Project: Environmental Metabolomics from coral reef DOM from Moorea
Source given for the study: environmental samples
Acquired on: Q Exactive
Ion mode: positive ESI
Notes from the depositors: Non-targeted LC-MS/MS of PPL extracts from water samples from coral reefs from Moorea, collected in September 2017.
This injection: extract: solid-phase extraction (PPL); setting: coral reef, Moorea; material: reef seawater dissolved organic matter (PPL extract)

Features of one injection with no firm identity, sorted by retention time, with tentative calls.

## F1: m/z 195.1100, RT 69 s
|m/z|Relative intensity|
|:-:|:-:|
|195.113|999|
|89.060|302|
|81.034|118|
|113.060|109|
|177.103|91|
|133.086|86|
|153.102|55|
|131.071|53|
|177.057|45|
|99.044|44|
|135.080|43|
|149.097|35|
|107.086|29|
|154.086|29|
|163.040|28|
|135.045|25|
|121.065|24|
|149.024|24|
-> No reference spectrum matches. No formula scored well. Fragments with one fitting formula: 153.102 C8H13N2O+, 133.086 C6H13O3+, 113.060 C6H9O2+, 99.044 C5H7O2+, 89.060 C4H9O2+. Often a marker: 133.086 (polyethylene glycol unit), 89.060 (polyethylene glycol unit); isomers are possible.

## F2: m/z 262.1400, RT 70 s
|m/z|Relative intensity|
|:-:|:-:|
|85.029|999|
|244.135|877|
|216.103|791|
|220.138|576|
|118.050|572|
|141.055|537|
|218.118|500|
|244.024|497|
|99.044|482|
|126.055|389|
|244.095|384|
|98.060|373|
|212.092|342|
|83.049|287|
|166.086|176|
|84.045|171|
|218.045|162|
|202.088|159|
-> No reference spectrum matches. No formula scored well. Fragments with one fitting formula: 141.055 C7H9O3+, 126.055 C6H8NO2+, 118.050 C4H8NO3+, 99.044 C5H7O2+, 98.060 C5H8NO+, 85.029 C4H5O2+, 84.045 C4H6NO+, 83.049 C5H7O+. Often a marker: 84.045 (glutamate or glutamine fragment); isomers are possible.

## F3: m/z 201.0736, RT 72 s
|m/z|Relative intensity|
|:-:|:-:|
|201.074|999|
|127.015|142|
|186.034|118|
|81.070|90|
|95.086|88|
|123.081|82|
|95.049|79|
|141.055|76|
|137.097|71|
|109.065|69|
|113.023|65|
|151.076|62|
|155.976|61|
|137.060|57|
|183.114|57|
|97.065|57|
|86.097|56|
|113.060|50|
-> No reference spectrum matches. No formula scored well.
